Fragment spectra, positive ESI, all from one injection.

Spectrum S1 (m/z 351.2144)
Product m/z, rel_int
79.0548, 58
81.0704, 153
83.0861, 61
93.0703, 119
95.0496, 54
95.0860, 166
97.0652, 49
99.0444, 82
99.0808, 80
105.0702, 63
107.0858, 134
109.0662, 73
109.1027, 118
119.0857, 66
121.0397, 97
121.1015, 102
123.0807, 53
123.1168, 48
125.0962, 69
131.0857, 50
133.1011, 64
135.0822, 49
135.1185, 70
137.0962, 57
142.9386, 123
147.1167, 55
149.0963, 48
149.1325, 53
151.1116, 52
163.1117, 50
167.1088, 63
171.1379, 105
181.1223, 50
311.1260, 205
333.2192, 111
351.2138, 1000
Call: By mass alone: 149.1325 C11H17+, 149.0963 C10H13O+, 147.1167 C11H15+, 137.0962 C9H13O+, 133.1011 C10H13+, 131.0857 C10H11+, 123.1168 C9H15+, 119.0857 C9H11+, 107.0858 C8H11+, 105.0702 C8H9+, 99.0808 C6H11O+, 99.0444 C5H7O2+, 97.0652 C6H9O+, 95.0860 C7H11+, 95.0496 C6H7O+, 93.0703 C7H9+, 83.0861 C6H11+, 81.0704 C6H9+, 79.0548 C6H7+. RT 4.9 min.

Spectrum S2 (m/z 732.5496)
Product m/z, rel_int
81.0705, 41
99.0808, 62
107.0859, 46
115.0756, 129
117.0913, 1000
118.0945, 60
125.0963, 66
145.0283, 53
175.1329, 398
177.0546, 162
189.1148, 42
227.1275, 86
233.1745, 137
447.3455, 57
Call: Tentatively PPG (12), CC(O)COC(C)COC(C)COC(C)COC(C)COC(C)COC(C)COC(C)COC(C)COC(C)COC(C)COC(C)CO (C36H74O13, [M+NH4]+). (p = 0.69). RT 5.0 min.
Annotated peaks: m/z 81.0705 C6H9+; m/z 99.0808 C6H11O+; m/z 107.0859 C8H11+; m/z 115.0756 C6H11O2+; m/z 117.0913 C6H13O2+; m/z 145.0283 C9H5O2+; m/z 175.1329 C9H19O3+; m/z 177.0546 C10H9O3+; m/z 227.1275 C12H19O4+; m/z 233.1745 C12H25O4+
Ranked candidates for C36H74O13 [M+NH4]+: PPG (12), CC(O)COC(C)COC(C)COC(C)COC(C)COC(C)COC(C)COC(C)COC(C)COC(C)COC(C)COC(C)CO 0.69; OCCCOCCCOCCCOCCCOCCCOCCCOCCCOCCCOCCCOCCCOCCCOCCCO 0.05; not listed 0.26

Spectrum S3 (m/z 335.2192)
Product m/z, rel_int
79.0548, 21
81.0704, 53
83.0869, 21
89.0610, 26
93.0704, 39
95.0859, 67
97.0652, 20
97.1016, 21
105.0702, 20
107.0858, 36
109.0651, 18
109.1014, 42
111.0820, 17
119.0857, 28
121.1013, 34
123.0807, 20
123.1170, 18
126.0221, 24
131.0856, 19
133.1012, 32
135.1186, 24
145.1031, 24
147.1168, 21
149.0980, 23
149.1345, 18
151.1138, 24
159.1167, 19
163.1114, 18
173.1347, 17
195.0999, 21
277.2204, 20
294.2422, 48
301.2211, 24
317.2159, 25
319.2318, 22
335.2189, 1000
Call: Ion C18H32NaO4+, likely [M+Na]+ of C18H32O4; structure open. A better scan would help confirm this. (p = 0.74). RT 5.0 min.
Annotated peaks: m/z 79.0548 C6H7+; m/z 81.0704 C6H9+; m/z 93.0704 C7H9+; m/z 95.0859 C7H11+; m/z 97.0652 C6H9O+; m/z 97.1016 C7H13+; m/z 105.0702 C8H9+; m/z 107.0858 C8H11+; m/z 109.0651 C7H9O+; m/z 109.1014 C8H13+; m/z 119.0857 C9H11+; m/z 123.1170 C9H15+; m/z 131.0856 C10H11+; m/z 133.1012 C10H13+; m/z 147.1168 C11H15+; m/z 159.1167 C12H15+; m/z 163.1114 C11H15O+; m/z 195.0999 C9H16NaO3+; m/z 335.2189 precursor

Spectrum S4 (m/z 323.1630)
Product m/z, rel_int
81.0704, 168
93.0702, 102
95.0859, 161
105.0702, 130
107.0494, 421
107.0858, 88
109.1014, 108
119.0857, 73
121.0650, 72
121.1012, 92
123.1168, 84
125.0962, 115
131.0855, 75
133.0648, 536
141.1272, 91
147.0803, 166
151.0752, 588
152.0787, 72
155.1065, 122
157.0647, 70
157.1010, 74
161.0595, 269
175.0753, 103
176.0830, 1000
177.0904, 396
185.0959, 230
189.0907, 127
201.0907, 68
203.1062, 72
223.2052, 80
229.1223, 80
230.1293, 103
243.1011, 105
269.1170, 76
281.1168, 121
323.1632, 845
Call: Neutral losses: C3H6 to 281.1168. By mass alone: 157.1010 C12H13+, 131.0855 C10H11+, 123.1168 C9H15+, 121.0650 C8H9O+, 119.0857 C9H11+, 109.1014 C8H13+, 107.0858 C8H11+, 107.0494 C7H7O+, 105.0702 C8H9+, 95.0859 C7H11+, 93.0702 C7H9+, 81.0704 C6H9+. Tentative formulas, best first: C21H23O3+ (90% of fragment height). RT 5.0 min.

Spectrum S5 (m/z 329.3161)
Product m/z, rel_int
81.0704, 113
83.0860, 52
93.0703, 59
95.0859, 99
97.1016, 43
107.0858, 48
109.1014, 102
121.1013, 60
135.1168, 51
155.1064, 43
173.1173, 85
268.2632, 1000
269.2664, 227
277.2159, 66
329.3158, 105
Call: [M+H]+ of C19H40N2O2; a weak lead is N,N-dimethyl-3-(tetradecanoylamino)propan-1-amine oxide, CCCCCCCCCCCCCC(=O)NCCC[N+](C)(C)[O-] or something close to it. Class: Fatty Acyls. (p = 0.66). RT 5.0 min.
Annotated peaks: m/z 81.0704 C6H9+; m/z 83.0860 C6H11+; m/z 93.0703 C7H9+; m/z 95.0859 C7H11+; m/z 97.1016 C7H13+; m/z 107.0858 C8H11+; m/z 109.1014 C8H13+; m/z 135.1168 C10H15+; m/z 155.1064 C9H15O2+; m/z 268.2632 C17H34NO+ (C2H7NO lost); m/z 329.3158 precursor
Ranked candidates for C19H40N2O2 [M+H]+: N,N-dimethyl-3-(tetradecanoylamino)propan-1-amine oxide, CCCCCCCCCCCCCC(=O)NCCC[N+](C)(C)[O-] 0.66; not listed 0.34

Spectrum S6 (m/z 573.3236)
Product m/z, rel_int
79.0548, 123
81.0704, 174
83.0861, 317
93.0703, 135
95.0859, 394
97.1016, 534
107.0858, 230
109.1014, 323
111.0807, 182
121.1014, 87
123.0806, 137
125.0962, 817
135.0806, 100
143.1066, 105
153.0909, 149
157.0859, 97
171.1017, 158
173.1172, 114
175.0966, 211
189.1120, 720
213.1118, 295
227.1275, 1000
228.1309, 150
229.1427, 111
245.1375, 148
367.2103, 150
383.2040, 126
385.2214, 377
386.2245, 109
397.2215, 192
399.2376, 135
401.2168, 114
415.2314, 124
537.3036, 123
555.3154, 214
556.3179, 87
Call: Neutral losses: H2O to 555.3154, 2 H2O to 537.3036. By mass alone: 111.0807 C7H11O+, 109.1014 C8H13+, 107.0858 C8H11+, 97.1016 C7H13+, 95.0859 C7H11+, 93.0703 C7H9+, 83.0861 C6H11+, 81.0704 C6H9+, 79.0548 C6H7+. Tentative formulas, best first: C27H50NaO11+ (96% of fragment height). RT 5.0 min.

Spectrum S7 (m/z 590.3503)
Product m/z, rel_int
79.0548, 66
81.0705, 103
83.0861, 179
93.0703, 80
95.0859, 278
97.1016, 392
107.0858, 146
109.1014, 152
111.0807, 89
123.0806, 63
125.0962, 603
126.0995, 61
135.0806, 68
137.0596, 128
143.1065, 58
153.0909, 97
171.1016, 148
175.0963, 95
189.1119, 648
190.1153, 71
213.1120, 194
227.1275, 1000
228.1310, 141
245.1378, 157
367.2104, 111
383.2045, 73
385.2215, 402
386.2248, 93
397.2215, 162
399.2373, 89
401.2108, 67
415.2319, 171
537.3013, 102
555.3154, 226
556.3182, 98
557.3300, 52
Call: Ion formula probably C29H52NO11+. A better scan would help confirm this. (p = 0.61). RT 5.0 min.
Annotated peaks: m/z 79.0548 C6H7+; m/z 81.0705 C6H9+; m/z 83.0861 C6H11+; m/z 93.0703 C7H9+; m/z 95.0859 C7H11+; m/z 97.1016 C7H13+; m/z 107.0858 C8H11+; m/z 109.1014 C8H13+; m/z 111.0807 C7H11O+; m/z 137.0596 C8H9O2+; m/z 143.1065 C8H15O2+; m/z 153.0909 C9H13O2+; m/z 171.1016 C9H15O3+; m/z 175.0963 C8H15O4+; m/z 189.1119 C9H17O4+; m/z 213.1120 C11H17O4+; m/z 227.1275 C12H19O4+; m/z 245.1378 C12H21O5+; m/z 385.2215 C20H33O7+; m/z 397.2215 C21H33O7+; m/z 399.2373 C21H35O7+; m/z 415.2319 C21H35O8+; m/z 555.3154 C29H47O10+ (H2O + NH3 lost)

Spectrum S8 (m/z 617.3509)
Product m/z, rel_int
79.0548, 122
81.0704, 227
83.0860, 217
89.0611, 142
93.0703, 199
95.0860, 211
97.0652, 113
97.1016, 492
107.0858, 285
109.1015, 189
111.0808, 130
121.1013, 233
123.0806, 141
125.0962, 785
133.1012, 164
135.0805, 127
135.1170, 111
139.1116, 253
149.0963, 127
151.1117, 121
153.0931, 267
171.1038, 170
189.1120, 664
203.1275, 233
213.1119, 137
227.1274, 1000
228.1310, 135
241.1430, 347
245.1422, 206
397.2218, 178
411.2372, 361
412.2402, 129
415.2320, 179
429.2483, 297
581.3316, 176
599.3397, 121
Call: Ion formula probably C31H53O12+. RT 5.0 min.
Annotated peaks: m/z 79.0548 C6H7+; m/z 81.0704 C6H9+; m/z 83.0860 C6H11+; m/z 93.0703 C7H9+; m/z 95.0860 C7H11+; m/z 97.0652 C6H9O+; m/z 97.1016 C7H13+; m/z 107.0858 C8H11+; m/z 109.1015 C8H13+; m/z 111.0808 C7H11O+; m/z 133.1012 C10H13+; m/z 135.1170 C10H15+; m/z 139.1116 C9H15O+; m/z 149.0963 C10H13O+; m/z 151.1117 C10H15O+; m/z 189.1120 C9H17O4+; m/z 203.1275 C10H19O4+; m/z 213.1119 C11H17O4+; m/z 227.1274 C12H19O4+; m/z 241.1430 C13H21O4+; m/z 397.2218 C21H33O7+; m/z 411.2372 C22H35O7+; m/z 415.2320 C21H35O8+; m/z 429.2483 C22H37O8+; m/z 581.3316 C31H49O10+ (2 H2O lost)

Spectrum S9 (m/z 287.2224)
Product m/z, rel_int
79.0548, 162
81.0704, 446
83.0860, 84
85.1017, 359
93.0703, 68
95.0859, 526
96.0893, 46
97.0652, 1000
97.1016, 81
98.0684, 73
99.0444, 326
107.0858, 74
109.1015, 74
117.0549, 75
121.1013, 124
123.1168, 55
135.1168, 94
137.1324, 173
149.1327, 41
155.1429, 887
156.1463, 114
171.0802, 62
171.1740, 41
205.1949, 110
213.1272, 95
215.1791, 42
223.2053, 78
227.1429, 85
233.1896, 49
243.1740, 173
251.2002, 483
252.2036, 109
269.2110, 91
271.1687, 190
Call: Ion formula probably C16H31O4+. (p = 0.81). RT 5.0 min.
Annotated peaks: m/z 79.0548 C6H7+; m/z 81.0704 C6H9+; m/z 83.0860 C6H11+; m/z 85.1017 C6H13+; m/z 93.0703 C7H9+; m/z 95.0859 C7H11+; m/z 97.0652 C6H9O+; m/z 97.1016 C7H13+; m/z 99.0444 C5H7O2+; m/z 107.0858 C8H11+; m/z 109.1015 C8H13+; m/z 117.0549 C5H9O3+; m/z 123.1168 C9H15+; m/z 135.1168 C10H15+; m/z 137.1324 C10H17+; m/z 149.1327 C11H17+; m/z 155.1429 C10H19O+; m/z 171.1740 C11H23O+; m/z 205.1949 C15H25+ (CH6O4 lost); m/z 215.1791 C16H23+ (H8O4 lost); m/z 223.2053 C15H27O+ (CH2O2 + H2O lost); m/z 233.1896 C16H25O+ (3 H2O lost); m/z 251.2002 C16H27O2+ (2 H2O lost); m/z 269.2110 C16H29O3+ (H2O lost)

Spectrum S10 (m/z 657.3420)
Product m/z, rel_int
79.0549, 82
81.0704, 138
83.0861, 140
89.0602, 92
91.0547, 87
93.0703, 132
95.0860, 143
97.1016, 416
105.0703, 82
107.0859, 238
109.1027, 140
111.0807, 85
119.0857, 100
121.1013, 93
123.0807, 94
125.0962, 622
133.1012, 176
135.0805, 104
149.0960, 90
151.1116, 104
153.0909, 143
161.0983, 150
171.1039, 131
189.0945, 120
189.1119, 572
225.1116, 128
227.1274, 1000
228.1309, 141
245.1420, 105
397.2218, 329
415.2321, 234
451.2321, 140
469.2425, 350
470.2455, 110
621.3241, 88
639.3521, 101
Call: By mass alone: 133.1012 C10H13+, 119.0857 C9H11+, 111.0807 C7H11O+, 107.0859 C8H11+, 105.0703 C8H9+, 97.1016 C7H13+, 95.0860 C7H11+, 93.0703 C7H9+, 91.0547 C7H7+, 89.0602 C4H9O2+, 83.0861 C6H11+, 81.0704 C6H9+, 79.0549 C6H7+. RT 5.0 min.

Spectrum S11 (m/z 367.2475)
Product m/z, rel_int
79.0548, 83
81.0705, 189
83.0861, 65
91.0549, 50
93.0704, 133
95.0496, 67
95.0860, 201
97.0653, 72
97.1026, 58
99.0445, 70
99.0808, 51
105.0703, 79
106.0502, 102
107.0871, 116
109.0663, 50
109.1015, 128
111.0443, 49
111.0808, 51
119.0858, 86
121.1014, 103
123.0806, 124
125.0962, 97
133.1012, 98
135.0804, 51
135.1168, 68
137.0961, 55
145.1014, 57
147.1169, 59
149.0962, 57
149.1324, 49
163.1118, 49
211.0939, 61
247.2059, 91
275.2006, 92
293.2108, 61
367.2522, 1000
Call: By mass alone: 149.1324 C11H17+, 149.0962 C10H13O+, 147.1169 C11H15+, 145.1014 C11H13+, 135.1168 C10H15+, 133.1012 C10H13+, 119.0858 C9H11+, 111.0808 C7H11O+, 111.0443 C6H7O2+, 109.1015 C8H13+, 106.0502 C3H8NO3+, 105.0703 C8H9+, 99.0808 C6H11O+, 99.0445 C5H7O2+, 97.0653 C6H9O+, 95.0860 C7H11+, 95.0496 C6H7O+, 93.0704 C7H9+, 91.0549 C7H7+, 83.0861 C6H11+, 81.0705 C6H9+, 79.0548 C6H7+. RT 5.0 min.

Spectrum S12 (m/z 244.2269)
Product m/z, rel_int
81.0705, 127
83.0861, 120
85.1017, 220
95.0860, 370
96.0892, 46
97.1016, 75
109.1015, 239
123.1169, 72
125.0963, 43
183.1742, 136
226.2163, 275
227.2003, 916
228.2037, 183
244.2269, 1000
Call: [M+H]+ of C14H29NO2; a weak lead is N-lauroylethanolamine, CCCCCCCCCCCC(=O)NCCO or something close to it. Class: Organonitrogen compounds. (p = 0.52). RT 5.0 min.
Annotated peaks: m/z 81.0705 C6H9+; m/z 83.0861 C6H11+; m/z 85.1017 C6H13+; m/z 95.0860 C7H11+; m/z 97.1016 C7H13+; m/z 109.1015 C8H13+; m/z 123.1169 C9H15+; m/z 183.1742 C12H23O+ (C2H7NO lost); m/z 226.2163 C14H28NO+ (H2O lost); m/z 227.2003 C14H27O2+ (NH3 lost); m/z 244.2269 precursor
Ranked candidates for C14H29NO2 [M+H]+: N-lauroylethanolamine, CCCCCCCCCCCC(=O)NCCO 0.52; N-(3-hydroxypropyl)undecanamide, CCCCCCCCCCC(=O)NCCCO 0.11; 2-aminoethyl dodecanoate, CCCCCCCCCCCC(=O)OCCN 0.05; not listed 0.32

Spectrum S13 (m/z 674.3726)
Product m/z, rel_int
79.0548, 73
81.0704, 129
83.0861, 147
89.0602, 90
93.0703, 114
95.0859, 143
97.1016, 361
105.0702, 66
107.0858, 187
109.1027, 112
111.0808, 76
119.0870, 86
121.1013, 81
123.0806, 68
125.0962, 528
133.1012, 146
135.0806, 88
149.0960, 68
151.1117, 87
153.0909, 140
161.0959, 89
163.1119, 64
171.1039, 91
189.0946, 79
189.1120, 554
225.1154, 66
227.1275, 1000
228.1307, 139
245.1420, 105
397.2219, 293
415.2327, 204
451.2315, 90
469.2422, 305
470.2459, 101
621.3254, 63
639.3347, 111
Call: By mass alone: 133.1012 C10H13+, 111.0808 C7H11O+, 107.0858 C8H11+, 105.0702 C8H9+, 97.1016 C7H13+, 95.0859 C7H11+, 93.0703 C7H9+, 89.0602 C4H9O2+, 83.0861 C6H11+, 81.0704 C6H9+, 79.0548 C6H7+. RT 5.0 min.

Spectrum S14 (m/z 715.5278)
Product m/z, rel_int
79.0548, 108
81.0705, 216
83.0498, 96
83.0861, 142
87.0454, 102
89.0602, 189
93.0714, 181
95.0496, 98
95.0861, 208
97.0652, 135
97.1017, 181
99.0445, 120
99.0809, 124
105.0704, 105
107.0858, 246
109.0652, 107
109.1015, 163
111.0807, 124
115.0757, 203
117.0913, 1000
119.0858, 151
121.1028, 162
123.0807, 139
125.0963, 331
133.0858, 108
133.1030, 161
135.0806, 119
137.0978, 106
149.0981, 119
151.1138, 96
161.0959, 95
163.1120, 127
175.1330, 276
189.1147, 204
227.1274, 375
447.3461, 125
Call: By mass alone: 163.1120 C11H15O+, 119.0858 C9H11+, 117.0913 C6H13O2+, 115.0757 C6H11O2+, 111.0807 C7H11O+, 109.1015 C8H13+, 109.0652 C7H9O+, 107.0858 C8H11+, 105.0704 C8H9+, 99.0809 C6H11O+, 99.0445 C5H7O2+, 97.1017 C7H13+, 97.0652 C6H9O+, 95.0861 C7H11+, 95.0496 C6H7O+, 89.0602 C4H9O2+, 83.0861 C6H11+, 83.0498 C5H7O+, 81.0705 C6H9+, 79.0548 C6H7+. RT 5.0 min.

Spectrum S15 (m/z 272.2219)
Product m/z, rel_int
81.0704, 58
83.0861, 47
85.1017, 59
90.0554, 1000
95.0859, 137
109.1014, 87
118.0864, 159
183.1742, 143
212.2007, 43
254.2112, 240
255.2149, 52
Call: [M+H]+ of C15H29NO3; a weak lead is 3-(dodecanoylamino)propanoic acid, CCCCCCCCCCCC(=O)NCCC(=O)O or something close to it. (p = 0.69). RT 5.0 min.
Annotated peaks: m/z 81.0704 C6H9+; m/z 83.0861 C6H11+; m/z 85.1017 C6H13+; m/z 90.0554 C3H8NO2+; m/z 95.0859 C7H11+; m/z 109.1014 C8H13+; m/z 118.0864 C5H12NO2+; m/z 183.1742 C12H23O+ (C3H7NO2 lost); m/z 212.2007 C13H26NO+ (C2H4O2 lost); m/z 254.2112 C15H28NO2+ (H2O lost)
Ranked candidates for C15H29NO3 [M+H]+: 3-(dodecanoylamino)propanoic acid, CCCCCCCCCCCC(=O)NCCC(=O)O 0.69; N-Dodecanoyl-N-methylglycine, CCCCCCCCCCCC(=O)N(C)CC(=O)O 0.03; not listed 0.28

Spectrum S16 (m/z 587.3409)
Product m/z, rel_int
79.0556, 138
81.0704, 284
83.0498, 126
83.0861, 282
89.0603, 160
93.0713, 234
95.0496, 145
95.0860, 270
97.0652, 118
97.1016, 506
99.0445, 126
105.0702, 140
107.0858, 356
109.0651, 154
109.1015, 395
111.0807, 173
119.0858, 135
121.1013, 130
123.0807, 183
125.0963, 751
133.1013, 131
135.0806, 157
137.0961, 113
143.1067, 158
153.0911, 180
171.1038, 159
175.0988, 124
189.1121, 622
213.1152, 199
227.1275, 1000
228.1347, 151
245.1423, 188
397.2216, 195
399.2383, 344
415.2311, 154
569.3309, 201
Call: Ion formula probably C30H51O11+. RT 5.0 min.
Annotated peaks: m/z 81.0704 C6H9+; m/z 83.0498 C5H7O+; m/z 83.0861 C6H11+; m/z 89.0603 C4H9O2+; m/z 95.0496 C6H7O+; m/z 95.0860 C7H11+; m/z 97.0652 C6H9O+; m/z 97.1016 C7H13+; m/z 99.0445 C5H7O2+; m/z 105.0702 C8H9+; m/z 107.0858 C8H11+; m/z 109.0651 C7H9O+; m/z 109.1015 C8H13+; m/z 111.0807 C7H11O+; m/z 119.0858 C9H11+; m/z 133.1013 C10H13+; m/z 137.0961 C9H13O+; m/z 143.1067 C8H15O2+; m/z 153.0911 C9H13O2+; m/z 189.1121 C9H17O4+; m/z 227.1275 C12H19O4+; m/z 397.2216 C21H33O7+; m/z 399.2383 C21H35O7+; m/z 569.3309 C30H49O10+ (H2O lost)

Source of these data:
Source given for the study: environmental samples
Acquired on: Q-Exactive
Preparation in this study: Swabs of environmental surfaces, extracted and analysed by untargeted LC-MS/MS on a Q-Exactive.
Setting: human habitat
Material: environmental swab
Data set: MS Human Habitat Group 2
Repository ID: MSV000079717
